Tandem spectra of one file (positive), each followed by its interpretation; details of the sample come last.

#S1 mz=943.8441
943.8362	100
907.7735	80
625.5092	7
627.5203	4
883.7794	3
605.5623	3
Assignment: Ion formula probably C59H111N2O6+. This ion alone may not settle the call. Elutes at 10.7 min.

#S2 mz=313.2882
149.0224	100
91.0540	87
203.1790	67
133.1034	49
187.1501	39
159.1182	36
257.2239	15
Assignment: Losses from the precursor: C4H8 to 257.2239. Low-mass fragments fit 91.0540 C7H7+. Possible markers: 91.0540 (benzyl or tropylium). Elutes at 10.6 min.

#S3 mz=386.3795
369.3520	100	C27H45+ (NH3 lost)
386.3833	13
147.1170	10	C11H15+
135.1145	6
149.1356	5
Assignment: Ion formula probably C27H48N+. This ion alone may not settle the call. Elutes at 10.6 min.

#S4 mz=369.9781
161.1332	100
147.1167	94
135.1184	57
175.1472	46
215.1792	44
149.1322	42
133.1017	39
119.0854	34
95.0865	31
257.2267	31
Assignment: Low-mass fragments fit 161.1332 C12H17+, 149.1322 C11H17+, 147.1167 C11H15+, 133.1017 C10H13+, 119.0854 C9H11+, 95.0865 C7H11+. Elutes at 10.6 min.

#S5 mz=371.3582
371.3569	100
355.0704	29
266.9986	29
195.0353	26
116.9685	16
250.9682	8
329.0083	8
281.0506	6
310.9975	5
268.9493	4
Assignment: No annotation. Elutes at 11.0 min.

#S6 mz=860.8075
860.8024	100	C55H106NO5+ (precursor)
563.5399	56	C37H71O3+
561.5217	18	C37H69O3+
601.5172	5
603.5395	5	C39H71O4+
843.7777	4	C55H103O5+ (NH3 lost)
842.7919	3	C55H104NO4+ (H2O lost)
563.5029	2	C36H67O4+
Assignment: Ion formula probably C55H106NO5+. A better scan would help confirm this. Elutes at 10.7 min.
Possible structures for C55H102O5 [M+NH4]+ (probability): 3,4,5-trihexadecoxybenzoic acid, CCCCCCCCCCCCCCCCOc1cc(C(=O)O)cc(OCCCCCCCCCCCCCCCC)c1OCCCCCCCCCCCCCCCC (0.16); not listed (0.84)

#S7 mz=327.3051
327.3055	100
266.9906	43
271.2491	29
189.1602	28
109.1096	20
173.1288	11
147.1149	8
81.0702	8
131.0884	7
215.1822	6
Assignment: Low-mass fragments fit 81.0702 C6H9+. Elutes at 10.8 min.

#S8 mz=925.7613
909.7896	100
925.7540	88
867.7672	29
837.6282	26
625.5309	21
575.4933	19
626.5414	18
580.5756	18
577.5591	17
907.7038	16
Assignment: The ion is C57H106KO6+. This ion alone may not settle the call. Elutes at 10.9 min.

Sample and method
Species named by the depositors: Homo sapiens/Rattus norvegicus
This injection: method: QTOF positive mode
Data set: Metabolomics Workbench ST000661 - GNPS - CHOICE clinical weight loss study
Tags: Metabolomics Workbench, ST000661, MS analysis
